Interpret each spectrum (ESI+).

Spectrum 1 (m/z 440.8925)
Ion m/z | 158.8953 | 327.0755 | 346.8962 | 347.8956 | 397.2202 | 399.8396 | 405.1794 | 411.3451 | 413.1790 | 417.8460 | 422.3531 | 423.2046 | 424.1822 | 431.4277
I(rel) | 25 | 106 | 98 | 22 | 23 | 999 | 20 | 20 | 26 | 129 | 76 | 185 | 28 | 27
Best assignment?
Reads as inorganic or metal-containing ion. A better scan would help confirm this. Confidence 0.78. Observed at 356 s.

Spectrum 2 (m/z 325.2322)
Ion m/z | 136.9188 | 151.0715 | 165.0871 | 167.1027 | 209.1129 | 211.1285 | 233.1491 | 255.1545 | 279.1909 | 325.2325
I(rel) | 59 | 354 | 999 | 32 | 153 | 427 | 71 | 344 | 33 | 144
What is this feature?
Candidate ion formulas, none certain: C17H34NaO4+ (score 0.24, explains 80%). Observed at 398 s.

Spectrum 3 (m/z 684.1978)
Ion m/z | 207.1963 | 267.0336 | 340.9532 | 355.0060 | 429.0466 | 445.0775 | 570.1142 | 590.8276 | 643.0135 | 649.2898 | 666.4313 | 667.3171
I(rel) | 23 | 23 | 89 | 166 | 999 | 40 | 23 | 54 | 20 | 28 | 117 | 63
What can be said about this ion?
Reads as siloxane background ion. A better scan would help confirm this. Confidence 0.93. Observed at 383 s.

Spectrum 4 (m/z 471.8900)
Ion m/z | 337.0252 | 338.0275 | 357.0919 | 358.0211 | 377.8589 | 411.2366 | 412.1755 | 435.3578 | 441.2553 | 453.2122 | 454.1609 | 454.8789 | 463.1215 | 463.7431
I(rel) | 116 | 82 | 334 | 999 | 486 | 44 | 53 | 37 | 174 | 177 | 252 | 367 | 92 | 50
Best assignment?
Reads as inorganic or metal-containing ion. A better scan would help confirm this. Confidence 0.78. Observed at 394 s.

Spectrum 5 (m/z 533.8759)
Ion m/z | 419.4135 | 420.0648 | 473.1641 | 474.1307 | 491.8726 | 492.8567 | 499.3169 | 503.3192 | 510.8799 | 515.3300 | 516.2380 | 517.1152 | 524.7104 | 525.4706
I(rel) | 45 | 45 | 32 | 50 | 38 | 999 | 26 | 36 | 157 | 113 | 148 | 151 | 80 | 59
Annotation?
Reads as inorganic or metal-containing ion. A better scan would help confirm this. Confidence 0.78. Observed at 362 s.

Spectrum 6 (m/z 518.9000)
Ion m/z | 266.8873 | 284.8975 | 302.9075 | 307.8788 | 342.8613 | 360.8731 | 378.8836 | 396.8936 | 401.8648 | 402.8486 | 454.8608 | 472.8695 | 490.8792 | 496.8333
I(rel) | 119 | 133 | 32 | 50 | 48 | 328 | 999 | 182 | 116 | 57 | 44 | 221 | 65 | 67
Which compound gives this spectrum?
Reads as inorganic or metal-containing ion. Confidence 0.80. Observed at 386 s.

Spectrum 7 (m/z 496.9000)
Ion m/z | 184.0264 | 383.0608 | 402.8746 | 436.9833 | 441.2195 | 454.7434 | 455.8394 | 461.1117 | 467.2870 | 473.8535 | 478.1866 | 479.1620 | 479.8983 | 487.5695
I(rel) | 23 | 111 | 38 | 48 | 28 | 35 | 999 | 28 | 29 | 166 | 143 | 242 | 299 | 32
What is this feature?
Reads as inorganic or metal-containing ion. A better scan would help confirm this. Confidence 0.78. Observed at 392 s.

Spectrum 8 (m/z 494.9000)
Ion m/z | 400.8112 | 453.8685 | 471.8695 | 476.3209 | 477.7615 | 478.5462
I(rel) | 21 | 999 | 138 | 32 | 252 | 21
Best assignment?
Reads as inorganic or metal-containing ion. Confidence 0.65. Observed at 386 s.

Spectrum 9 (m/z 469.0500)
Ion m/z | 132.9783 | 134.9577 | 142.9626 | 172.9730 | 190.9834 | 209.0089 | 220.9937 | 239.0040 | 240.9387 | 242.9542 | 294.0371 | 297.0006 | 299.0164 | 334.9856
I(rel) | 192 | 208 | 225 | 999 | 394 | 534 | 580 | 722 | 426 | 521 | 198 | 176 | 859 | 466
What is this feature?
Reads as metal adduct ion. Confidence 0.65. Observed at 388 s.

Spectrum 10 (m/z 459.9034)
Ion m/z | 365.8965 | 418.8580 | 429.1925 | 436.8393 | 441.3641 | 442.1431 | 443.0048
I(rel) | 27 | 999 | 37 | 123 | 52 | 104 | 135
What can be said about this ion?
Reads as inorganic or metal-containing ion. Confidence 0.80. Observed at 391 s.

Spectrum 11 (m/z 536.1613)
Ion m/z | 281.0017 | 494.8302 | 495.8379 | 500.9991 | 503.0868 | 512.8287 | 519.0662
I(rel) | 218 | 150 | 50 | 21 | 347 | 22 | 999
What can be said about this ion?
Reads as siloxane background ion. A better scan would help confirm this. Confidence 0.93. Observed at 400 s.

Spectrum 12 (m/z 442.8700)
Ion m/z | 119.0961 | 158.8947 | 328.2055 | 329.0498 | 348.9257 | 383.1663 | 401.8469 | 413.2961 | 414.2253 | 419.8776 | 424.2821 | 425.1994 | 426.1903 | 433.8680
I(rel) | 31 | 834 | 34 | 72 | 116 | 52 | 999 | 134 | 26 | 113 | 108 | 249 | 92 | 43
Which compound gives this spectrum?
Reads as inorganic or metal-containing ion. A better scan would help confirm this. Confidence 0.78. Observed at 359 s.

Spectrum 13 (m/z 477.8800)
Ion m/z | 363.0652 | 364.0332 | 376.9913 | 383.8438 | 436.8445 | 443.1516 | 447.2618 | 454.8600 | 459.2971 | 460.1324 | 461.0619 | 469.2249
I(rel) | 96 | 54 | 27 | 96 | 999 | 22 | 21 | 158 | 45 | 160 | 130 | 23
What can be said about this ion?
Reads as inorganic or metal-containing ion. A better scan would help confirm this. Confidence 0.76. Observed at 377 s.

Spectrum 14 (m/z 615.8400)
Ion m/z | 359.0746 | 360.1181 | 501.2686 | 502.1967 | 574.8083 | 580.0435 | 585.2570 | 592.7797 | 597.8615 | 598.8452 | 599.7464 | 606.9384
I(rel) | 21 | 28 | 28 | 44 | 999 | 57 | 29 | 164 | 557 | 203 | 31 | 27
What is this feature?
Reads as inorganic or metal-containing ion. A better scan would help confirm this. Confidence 0.78. Observed at 357 s.

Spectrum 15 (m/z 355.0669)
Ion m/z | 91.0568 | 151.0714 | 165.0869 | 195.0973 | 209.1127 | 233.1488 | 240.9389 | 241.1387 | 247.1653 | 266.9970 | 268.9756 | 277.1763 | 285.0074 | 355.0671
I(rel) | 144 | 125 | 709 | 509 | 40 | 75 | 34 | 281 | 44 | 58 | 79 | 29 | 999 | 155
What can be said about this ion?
Reads as siloxane background ion. Confidence 0.95. Observed at 377 s.

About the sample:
Source: Homo sapiens
Instrument: LTQ Orbitrap Velos
Preparation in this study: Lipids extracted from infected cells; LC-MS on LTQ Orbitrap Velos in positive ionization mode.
Treatment: mock infection
Dose: MOI 5
Method: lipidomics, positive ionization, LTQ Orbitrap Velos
Strain: 2B4
Time: 12 h post-infection
Material: cells
Title: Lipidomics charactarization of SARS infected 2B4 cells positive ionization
